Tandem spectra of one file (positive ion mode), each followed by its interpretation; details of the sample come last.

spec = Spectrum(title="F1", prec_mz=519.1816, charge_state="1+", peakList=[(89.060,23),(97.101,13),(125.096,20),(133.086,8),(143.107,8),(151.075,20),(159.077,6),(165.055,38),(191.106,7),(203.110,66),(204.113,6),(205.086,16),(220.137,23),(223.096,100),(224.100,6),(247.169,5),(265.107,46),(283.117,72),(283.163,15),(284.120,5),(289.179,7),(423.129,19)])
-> By mass alone: 159.077 C6H11N2O3+, 143.107 C8H15O2+, 133.086 C6H13O3+, 125.096 C8H13O+, 97.101 C7H13+, 89.060 C4H9O2+. Often a marker: 89.060 (polyethylene glycol unit); isomers are possible. Eluted at 195 s.

spec = Spectrum(title="F2", prec_mz=407.1310, charge_state="1+", peakList=[(93.070,7,"C7H9+"),(107.085,6,"C8H11+"),(121.101,11,"C9H13+"),(135.117,6,"C10H15+"),(149.096,26,"C10H13O+"),(153.127,4),(167.107,13,"C10H15O2+"),(195.138,3),(213.089,5,"C12H14NaO2+"),(231.099,100,"C12H16NaO3+"),(232.102,6),(407.132,6,"precursor")])
-> Likely formula C18H24O9 ([M+Na]+, ion C18H24NaO9+). Eluted at 177 s.

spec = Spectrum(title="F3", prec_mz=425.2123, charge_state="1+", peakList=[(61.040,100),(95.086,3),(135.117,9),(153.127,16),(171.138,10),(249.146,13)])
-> By mass alone: 171.138 C10H19O2+, 153.127 C10H17O+, 135.117 C10H15+. Eluted at 240 s.

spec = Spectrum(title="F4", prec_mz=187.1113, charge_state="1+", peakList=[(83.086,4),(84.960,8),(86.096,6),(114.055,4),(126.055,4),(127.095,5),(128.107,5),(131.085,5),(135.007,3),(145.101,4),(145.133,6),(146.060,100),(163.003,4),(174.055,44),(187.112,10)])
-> The ion is C13H15O+. This ion alone may not settle the call. Some main peaks are unassigned, so the spectrum may be mixed. Eluted at 225 s.

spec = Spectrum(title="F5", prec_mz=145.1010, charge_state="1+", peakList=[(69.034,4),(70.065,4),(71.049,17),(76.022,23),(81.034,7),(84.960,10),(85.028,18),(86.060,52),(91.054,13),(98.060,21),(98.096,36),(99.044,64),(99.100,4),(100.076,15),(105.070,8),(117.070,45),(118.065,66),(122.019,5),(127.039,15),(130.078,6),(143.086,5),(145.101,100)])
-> The ion is C11H13+. Some main peaks are unassigned, so the spectrum may be mixed. Eluted at 176 s.

spec = Spectrum(title="F6", prec_mz=395.1693, charge_state="1+", peakList=[(81.070,7,"C6H9+"),(85.028,13,"C4H5O2+"),(95.085,6,"C7H11+"),(117.070,8,"C9H9+"),(126.022,7),(131.085,10,"C10H11+"),(137.132,13,"C10H17+"),(141.018,17,"C6H5O4+"),(145.064,9,"C10H9O+"),(147.080,9,"C10H11O+"),(155.085,13,"C12H11+"),(157.101,9,"C12H13+"),(159.081,12,"C11H11O+"),(159.117,30,"C12H15+"),(173.133,12,"C13H17+"),(181.100,7,"C14H13+"),(183.117,36,"C14H15+"),(183.138,7,"C11H19O2+"),(199.111,11,"C14H15O+"),(201.127,100,"C14H17O+"),(202.131,7),(219.139,7)])
-> Likely formula C20H26O8 ([M+H]+, ion C20H27O8+). Eluted at 213 s.

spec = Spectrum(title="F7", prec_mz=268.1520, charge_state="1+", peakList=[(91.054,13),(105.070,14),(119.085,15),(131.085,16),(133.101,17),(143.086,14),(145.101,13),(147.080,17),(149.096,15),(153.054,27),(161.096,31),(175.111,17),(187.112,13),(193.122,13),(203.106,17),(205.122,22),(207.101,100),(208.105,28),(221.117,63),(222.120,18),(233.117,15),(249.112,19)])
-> No confident match or formula. Eluted at 202 s.

spec = Spectrum(title="F8", prec_mz=360.1646, charge_state="1+", peakList=[(60.081,11),(67.055,8,"C5H7+"),(69.070,6,"C5H9+"),(79.054,14,"C6H7+"),(81.070,18,"C6H9+"),(85.028,100,"C4H5O2+"),(86.032,15),(93.070,22,"C7H9+"),(95.085,17,"C7H11+"),(107.085,10,"C8H11+"),(111.044,8,"C6H7O2+"),(119.086,6,"C9H11+"),(121.101,49,"C9H13+"),(149.096,16,"C10H13O+"),(161.133,8,"C12H17+"),(167.107,17,"C10H15O2+"),(202.089,10),(230.120,18),(246.079,7),(300.162,69),(301.166,7),(314.178,12)])
-> Likely formula C16H22O8 ([M+NH4]+, ion C16H26NO8+). This scan alone may not settle the call. Eluted at 223 s.

spec = Spectrum(title="F9", prec_mz=147.0802, charge_state="1+", peakList=[(55.055,2),(82.065,3),(84.045,2),(84.081,3),(86.060,34),(87.044,3),(87.063,2),(91.054,58,"C7H7+ loss of C3H4O"),(100.076,12),(104.070,2),(105.070,17,"C8H9+ loss of C2H2O"),(117.070,3,"C9H9+ loss of CH2O"),(119.085,19,"C9H11+ loss of CO"),(128.070,2),(129.070,27,"C10H9+ loss of H2O"),(130.050,2),(147.080,100,"precursor")])
-> The ion is C10H11O+. Eluted at 216 s.
Structure candidates, most likely first: 4-phenylbutyric acid, O=C(O)CCCc1ccccc1 as [M+H-H2O]+: 27%; 1-Tetralone, O=C1CCCc2ccccc21 as [M+H]+: 13%; other: 60%

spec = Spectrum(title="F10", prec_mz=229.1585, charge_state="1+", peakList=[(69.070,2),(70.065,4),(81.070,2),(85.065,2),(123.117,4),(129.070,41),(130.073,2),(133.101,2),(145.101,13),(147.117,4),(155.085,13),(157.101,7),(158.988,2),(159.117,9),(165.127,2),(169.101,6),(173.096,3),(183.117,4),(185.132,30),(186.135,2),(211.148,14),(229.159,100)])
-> Precursor loses H2O to 211.148. By mass alone: 169.101 C13H13+, 159.117 C12H15+, 157.101 C12H13+, 155.085 C12H11+, 147.117 C11H15+, 145.101 C11H13+, 133.101 C10H13+, 129.070 C10H9+, 123.117 C9H15+, 81.070 C6H9+, 69.070 C5H9+. Eluted at 245 s.

spec = Spectrum(title="F11", prec_mz=249.1691, charge_state="1+", peakList=[(61.040,11),(67.054,19,"C5H7+"),(71.049,10,"C4H7O+"),(79.054,11,"C6H7+"),(81.070,28,"C6H9+"),(93.070,26,"C7H9+"),(95.085,26,"C7H11+"),(97.065,9,"C6H9O+"),(107.086,14,"C8H11+"),(117.070,9,"C9H9+"),(131.085,11,"C10H11+"),(132.044,100),(133.101,10,"C10H13+"),(135.117,39,"C10H15+"),(145.101,10,"C11H13+"),(149.132,25,"C11H17+"),(159.117,27,"C12H15+ loss of H10O5"),(160.096,10),(177.127,23,"C12H17O+ loss of H8O4"),(189.074,12),(195.138,27,"C12H19O2+ loss of 3 H2O"),(203.082,13)])
-> Likely formula C12H24O5 ([M+H]+, ion C12H25O5+). This scan alone may not settle the call. Eluted at 173 s.
Structure candidates for C12H24O5 [M+H]+, most likely first: 3,5,7-trihydroxydodecanoic acid, CCCCCC(O)CC(O)CC(O)CC(=O)O: 23%; other: 77%

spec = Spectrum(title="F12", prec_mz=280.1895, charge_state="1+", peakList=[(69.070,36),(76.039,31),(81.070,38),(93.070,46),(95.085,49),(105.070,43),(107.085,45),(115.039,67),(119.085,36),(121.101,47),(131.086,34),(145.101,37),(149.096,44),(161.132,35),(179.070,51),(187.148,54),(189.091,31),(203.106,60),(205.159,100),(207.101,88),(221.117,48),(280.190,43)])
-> Candidate ion formulas, none certain: C16H26NO3+ (96% of fragment height). Under C16H26NO3+: fragments: 221.117 C13H17O3+, 207.101 C12H15O3+, 205.159 C14H21O+, 203.106 C13H15O2+, 187.148 C14H19+, 179.070 C10H11O3+, 161.132 C12H17+, 149.096 C10H13O+, 145.101 C11H13+, 131.086 C10H11+, 121.101 C9H13+, 119.085 C9H11+, 115.039 C5H7O3+, 107.085 C8H11+, 105.070 C8H9+, 95.085 C7H11+, 93.070 C7H9+, 81.070 C6H9+, 69.070 C5H9+. Precursor loses C3H9N to 221.117, C2H5NO2 to 205.159. Eluted at 246 s.

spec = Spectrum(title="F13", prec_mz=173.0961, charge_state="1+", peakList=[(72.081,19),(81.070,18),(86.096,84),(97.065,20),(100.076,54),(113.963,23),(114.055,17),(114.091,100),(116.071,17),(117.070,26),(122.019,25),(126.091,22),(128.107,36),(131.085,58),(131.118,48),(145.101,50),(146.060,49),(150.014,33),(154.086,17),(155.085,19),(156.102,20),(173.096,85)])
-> Precursor loses H2O to 155.085, CO to 145.101, C2H2O to 131.085. By mass alone: 155.085 C12H11+, 145.101 C11H13+, 131.085 C10H11+, 117.070 C9H9+, 81.070 C6H9+. Eluted at 225 s.

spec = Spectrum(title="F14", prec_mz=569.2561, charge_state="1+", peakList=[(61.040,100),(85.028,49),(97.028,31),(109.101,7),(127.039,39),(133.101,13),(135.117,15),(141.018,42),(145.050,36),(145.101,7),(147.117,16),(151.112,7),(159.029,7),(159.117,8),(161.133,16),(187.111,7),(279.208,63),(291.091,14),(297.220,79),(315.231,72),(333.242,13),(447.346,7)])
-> By mass alone: 161.133 C12H17+, 159.117 C12H15+, 159.029 C6H7O5+, 151.112 C10H15O+, 147.117 C11H15+, 145.101 C11H13+, 145.050 C6H9O4+, 135.117 C10H15+, 133.101 C10H13+, 127.039 C6H7O3+, 109.101 C8H13+, 97.028 C5H5O2+, 85.028 C4H5O2+. Eluted at 228 s.

spec = Spectrum(title="F15", prec_mz=736.4289, charge_state="1+", peakList=[(69.034,6,"C4H5O+"),(70.065,5),(73.028,3),(73.065,3),(83.049,4,"C5H7O+"),(87.044,34,"C4H7O2+"),(89.060,100,"C4H9O2+"),(99.044,23,"C5H7O2+"),(111.044,6,"C6H7O2+"),(125.060,5,"C7H9O2+"),(133.086,58,"C6H13O3+"),(137.060,4,"C8H9O2+"),(155.070,12,"C8H11O3+"),(170.060,5,"C11H8NO+"),(177.112,16,"C8H17O4+"),(238.180,12,"C14H24NO2+"),(239.185,4),(256.190,5,"C14H26NO3+"),(293.147,4),(447.342,3),(512.291,3)])
-> Likely formula C32H62O17 ([M+NH4]+, ion C32H66NO17+). Eluted at 192 s.
Structure candidates for C32H62O17 [M+NH4]+, most likely first: OCCOCCOCCOCCOCCOCCOCCOC1COC2C(OCCOCCOCCOCCOCCOCCO)COC12 (in silico): 12%; other: 88%

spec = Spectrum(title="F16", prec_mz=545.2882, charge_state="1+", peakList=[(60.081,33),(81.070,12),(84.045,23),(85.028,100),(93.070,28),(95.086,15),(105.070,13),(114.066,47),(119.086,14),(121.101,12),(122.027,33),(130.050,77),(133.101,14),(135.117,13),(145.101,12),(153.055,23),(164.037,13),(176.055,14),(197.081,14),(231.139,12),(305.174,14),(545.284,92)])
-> By mass alone: 153.055 C8H9O3+, 145.101 C11H13+, 135.117 C10H15+, 133.101 C10H13+, 130.050 C5H8NO3+, 121.101 C9H13+, 119.086 C9H11+, 114.066 C4H8N3O+, 105.070 C8H9+, 95.086 C7H11+, 93.070 C7H9+, 85.028 C4H5O2+, 84.045 C4H6NO+, 81.070 C6H9+, 60.081 C3H10N+. Often a marker: 85.028 (the acylcarnitine marker), 84.045 (glutamate or glutamine fragment); isomers are possible. Eluted at 249 s.

spec = Spectrum(title="F17", prec_mz=551.2091, charge_state="1+", peakList=[(61.040,7),(81.070,7,"C6H9+"),(95.085,8,"C7H11+"),(114.066,4),(229.086,4),(338.269,3),(375.177,100,"C19H28NaO6+"),(375.251,32),(376.181,11)])
-> Likely formula C25H36O12 ([M+Na]+, ion C25H36NaO12+). Eluted at 243 s.

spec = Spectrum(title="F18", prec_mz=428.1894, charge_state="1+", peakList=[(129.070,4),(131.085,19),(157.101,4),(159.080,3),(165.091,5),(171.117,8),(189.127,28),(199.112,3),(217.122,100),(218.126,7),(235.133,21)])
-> By mass alone: 171.117 C13H15+, 131.085 C10H11+. Eluted at 217 s.

spec = Spectrum(title="F19", prec_mz=387.1647, charge_state="1+", peakList=[(85.028,10,"C4H5O2+"),(105.070,4,"C8H9+"),(113.023,3),(119.085,7,"C9H11+"),(133.101,12,"C10H13+"),(137.096,8,"C9H13O+"),(147.117,24,"C11H15+"),(150.091,10),(151.076,3),(151.112,7,"C10H15O+"),(165.127,9,"C11H17O+"),(175.112,26,"C12H15O+"),(193.122,41,"C12H17O2+"),(211.133,100,"C12H19O3+"),(212.136,7)])
-> Best ion formula, uncertain: C18H27O9+. This ion alone may not settle the call. Eluted at 186 s.

spec = Spectrum(title="F20", prec_mz=430.2065, charge_state="1+", peakList=[(131.085,3),(147.080,7,"C10H11O+"),(159.080,8,"C11H11O+"),(159.117,19,"C12H15+"),(173.132,8,"C13H17+"),(177.091,9,"C11H13O2+"),(183.117,51,"C14H15+"),(184.120,3),(201.127,100,"C14H17O+"),(202.130,7),(219.138,9,"C14H19O2+")])
-> Best ion formula, uncertain: C20H32NO9+. Eluted at 215 s.

spec = Spectrum(title="F21", prec_mz=462.1973, charge_state="1+", peakList=[(61.040,26),(91.054,25,"C7H7+"),(93.070,26,"C7H9+"),(105.070,31,"C8H9+"),(107.049,27,"C7H7O+"),(129.055,24,"C6H9O3+"),(131.085,39,"C10H11+"),(133.065,48,"C9H9O+"),(145.101,74,"C11H13+"),(155.085,27,"C12H11+"),(159.117,34,"C12H15+"),(163.112,27,"C11H15O+"),(169.101,59,"C13H13+"),(173.096,71,"C12H13O+"),(187.112,94,"C13H15O+"),(191.106,74,"C12H15O2+"),(197.096,24,"C14H13O+"),(205.122,33,"C13H17O2+"),(215.107,97,"C14H15O2+"),(233.117,100,"C14H17O3+"),(233.153,59,"C15H21O2+"),(251.127,59,"C14H19O4+")])
-> Best ion formula, uncertain: C20H32NO11+. Eluted at 202 s.

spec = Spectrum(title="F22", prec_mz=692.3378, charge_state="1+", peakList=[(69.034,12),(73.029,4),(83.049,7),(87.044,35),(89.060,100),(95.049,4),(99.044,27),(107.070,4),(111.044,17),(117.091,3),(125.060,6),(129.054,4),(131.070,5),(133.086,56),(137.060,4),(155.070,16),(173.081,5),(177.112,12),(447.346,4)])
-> By mass alone: 155.070 C8H11O3+, 133.086 C6H13O3+, 131.070 C6H11O3+, 125.060 C7H9O2+, 111.044 C6H7O2+, 99.044 C5H7O2+, 89.060 C4H9O2+, 87.044 C4H7O2+, 83.049 C5H7O+, 69.034 C4H5O+. Often a marker: 133.086 (polyethylene glycol unit), 89.060 (polyethylene glycol unit); isomers are possible. Eluted at 186 s.

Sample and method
Species: Homo sapiens
Mass spectrometer: Q Exactive
Material: urine
Method: C18 RP-UHPLC, positive mode, Q Exactive
Clinical group: no diabetes, overweight
Title: IIN - Seed Urine Data
Keywords: Urine, Diabetes, Human
